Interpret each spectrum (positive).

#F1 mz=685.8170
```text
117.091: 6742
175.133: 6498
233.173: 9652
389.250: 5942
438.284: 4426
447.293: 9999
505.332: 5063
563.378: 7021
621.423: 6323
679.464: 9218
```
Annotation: Low-mass fragments fit 117.091 C6H13O2+. Formula: undetermined. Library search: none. Eluted at 12.4 min.

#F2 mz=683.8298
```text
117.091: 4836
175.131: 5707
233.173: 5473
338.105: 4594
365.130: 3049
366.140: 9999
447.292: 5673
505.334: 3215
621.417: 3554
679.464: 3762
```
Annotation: Low-mass fragments fit 117.091 C6H13O2+. Formula: undetermined. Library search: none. Eluted at 12.5 min.

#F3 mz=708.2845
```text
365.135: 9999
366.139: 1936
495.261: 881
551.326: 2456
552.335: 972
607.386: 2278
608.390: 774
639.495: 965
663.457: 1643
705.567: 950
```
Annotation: Ion formula probably C40H44NaO10+. The selected precursor is its M+1 isotope peak. (p = 0.63). Eluted at 12.6 min.

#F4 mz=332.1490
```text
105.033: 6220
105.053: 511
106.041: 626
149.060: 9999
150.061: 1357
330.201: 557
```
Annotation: Composition C18H22NO5+; not identified further. A better scan would help confirm this. Eluted at 12.6 min.

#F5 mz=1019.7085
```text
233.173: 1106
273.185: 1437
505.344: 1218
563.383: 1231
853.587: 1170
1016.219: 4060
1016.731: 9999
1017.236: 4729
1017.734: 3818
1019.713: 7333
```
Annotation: Formula: undetermined. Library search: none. Eluted at 12.6 min.

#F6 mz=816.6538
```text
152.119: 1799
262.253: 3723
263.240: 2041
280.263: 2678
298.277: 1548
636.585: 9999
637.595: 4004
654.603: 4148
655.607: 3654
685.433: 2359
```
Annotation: Probably HexCer 40:1;O4, C46H89NO10, as [M+H]+. (p = 0.75). Eluted at 12.6 min.
Peaks:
  262.253 = C18H32N+
  280.263 = C18H34NO+
  636.585 = C44H76O2+•
  654.603 = C40H80NO5+

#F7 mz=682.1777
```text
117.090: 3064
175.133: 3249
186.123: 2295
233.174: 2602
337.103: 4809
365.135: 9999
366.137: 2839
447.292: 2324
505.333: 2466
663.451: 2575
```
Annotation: Formula: undetermined. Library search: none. Eluted at 12.7 min.

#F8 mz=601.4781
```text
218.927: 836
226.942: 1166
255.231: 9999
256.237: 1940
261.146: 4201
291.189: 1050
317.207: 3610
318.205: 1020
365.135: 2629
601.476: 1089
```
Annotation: Ion formula probably C38H65O5+. A better scan would help confirm this. (p = 0.81). Eluted at 12.7 min.
Peaks:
  255.231 = C16H31O2+
  261.146 = C16H21O3+
  601.476 = C38H65O5+ precursor

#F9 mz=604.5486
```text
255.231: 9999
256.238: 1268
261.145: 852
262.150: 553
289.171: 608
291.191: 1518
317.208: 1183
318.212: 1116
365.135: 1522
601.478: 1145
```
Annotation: Candidate ion formulas, none certain: C35H74NO6+ (score 0.11, explains 30%). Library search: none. Eluted at 12.8 min.

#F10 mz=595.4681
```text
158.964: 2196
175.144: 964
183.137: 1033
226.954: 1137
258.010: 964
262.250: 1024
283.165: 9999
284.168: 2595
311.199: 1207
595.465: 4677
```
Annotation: Ion formula probably C39H63O4+. A better scan would help confirm this. Some main peaks are unassigned, so the spectrum may be mixed. Eluted at 12.8 min.

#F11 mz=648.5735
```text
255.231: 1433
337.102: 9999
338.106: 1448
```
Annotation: Candidate ion formulas, none certain: C41H78NO2S+ (score 0.56, explains 81%). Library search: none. Eluted at 12.8 min.

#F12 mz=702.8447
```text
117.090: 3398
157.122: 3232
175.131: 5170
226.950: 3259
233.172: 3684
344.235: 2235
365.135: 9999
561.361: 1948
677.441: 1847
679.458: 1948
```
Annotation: Low-mass fragments fit 157.122 C9H17O2+. Formula: undetermined. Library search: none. Eluted at 12.9 min.

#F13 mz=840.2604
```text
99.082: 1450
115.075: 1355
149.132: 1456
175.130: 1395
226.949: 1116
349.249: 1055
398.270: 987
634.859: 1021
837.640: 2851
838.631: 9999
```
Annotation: Low-mass fragments fit 149.132 C11H17+, 115.075 C6H11O2+. Formula: undetermined. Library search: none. Eluted at 13.0 min.

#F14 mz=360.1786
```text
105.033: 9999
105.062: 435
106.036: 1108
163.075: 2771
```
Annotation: Ion formula probably C20H26NO5+. Another ion of the same compound would help confirm this. (p = 0.81). Eluted at 13.0 min.
Peaks:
  105.033 = C7H5O+
  163.075 = C10H11O2+

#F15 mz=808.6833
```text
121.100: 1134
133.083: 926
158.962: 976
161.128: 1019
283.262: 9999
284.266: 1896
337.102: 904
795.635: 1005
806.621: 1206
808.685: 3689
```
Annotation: Low-mass fragments fit 121.100 C9H13+. Formula: undetermined. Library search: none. Eluted at 13.0 min.

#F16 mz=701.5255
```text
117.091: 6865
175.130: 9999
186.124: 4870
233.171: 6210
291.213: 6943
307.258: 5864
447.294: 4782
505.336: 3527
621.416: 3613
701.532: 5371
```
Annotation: Low-mass fragments fit 117.091 C6H13O2+. Formula: undetermined. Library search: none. Eluted at 13.1 min.

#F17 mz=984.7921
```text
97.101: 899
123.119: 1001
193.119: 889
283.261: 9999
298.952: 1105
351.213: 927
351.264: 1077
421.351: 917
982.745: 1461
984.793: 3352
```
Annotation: Ion formula probably C64H106NO6+. Eluted at 13.1 min.
Peaks:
  97.101 = C7H13+
  283.261 = C18H35O2+
  421.351 = C23H49O6+
  984.793 = C64H106NO6+ precursor

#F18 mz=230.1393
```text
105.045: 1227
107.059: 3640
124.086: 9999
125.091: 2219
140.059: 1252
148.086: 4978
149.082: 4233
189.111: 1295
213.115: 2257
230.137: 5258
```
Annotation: Candidate ion formulas, none certain: C12H16N5+ (score 0.74, explains 55%). If C12H16N5+: fragment formulas: 149.082 C7H9N4+, 148.086 C8H10N3+, 124.086 C6H10N3+, 105.045 C6H5N2+. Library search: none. Eluted at 13.2 min.

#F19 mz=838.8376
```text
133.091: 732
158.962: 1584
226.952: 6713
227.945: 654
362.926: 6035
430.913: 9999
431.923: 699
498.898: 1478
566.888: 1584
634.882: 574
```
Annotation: Likely salt cluster ion: C12H8O20F6Na11+. (p = 0.89). Eluted at 13.3 min.

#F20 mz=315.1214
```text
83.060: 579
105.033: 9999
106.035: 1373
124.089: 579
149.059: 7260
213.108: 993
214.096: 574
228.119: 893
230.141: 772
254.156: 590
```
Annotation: Likely Diethylene glycol dibenzoate, O=C(OCCOCCOC(=O)c1ccccc1)c1ccccc1 or a close isomer (C18H18O5, [M+H]+). Likely class: Benzene and substituted derivatives. (p = 0.81). Eluted at 13.3 min.
Structure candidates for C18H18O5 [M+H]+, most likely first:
  Diethylene glycol dibenzoate, O=C(OCCOCCOC(=O)c1ccccc1)c1ccccc1 (35%)
  other (65%)
Peaks:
  105.033 = C7H5O+
  149.059 = C9H9O2+

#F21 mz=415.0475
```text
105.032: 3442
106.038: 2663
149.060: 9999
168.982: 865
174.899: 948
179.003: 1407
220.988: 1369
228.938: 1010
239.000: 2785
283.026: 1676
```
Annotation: [M+H]+ of C15H15ClN4O6S; best candidate, uncertain: CCOC(=O)c1ccccc1S(=O)(=O)NC(=O)Nc1nc(Cl)cc(OC)n1. A better scan would help confirm this. (p = 0.51). Eluted at 13.5 min.
Structure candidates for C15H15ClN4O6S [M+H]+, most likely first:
  CCOC(=O)c1ccccc1S(=O)(=O)NC(=O)Nc1nc(Cl)cc(OC)n1 (51%)
  other (49%)
Peaks:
  105.032 = C5H3N3+•
  149.060 = C9H9O2+

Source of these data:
Source: Homo sapiens
Acquired on: maXis
Study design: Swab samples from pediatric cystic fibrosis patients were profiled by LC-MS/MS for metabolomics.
Run details: clinical group: pediatric cystic fibrosis; method: maXis LC-MS/MS
Data set: Pediatric CF samples
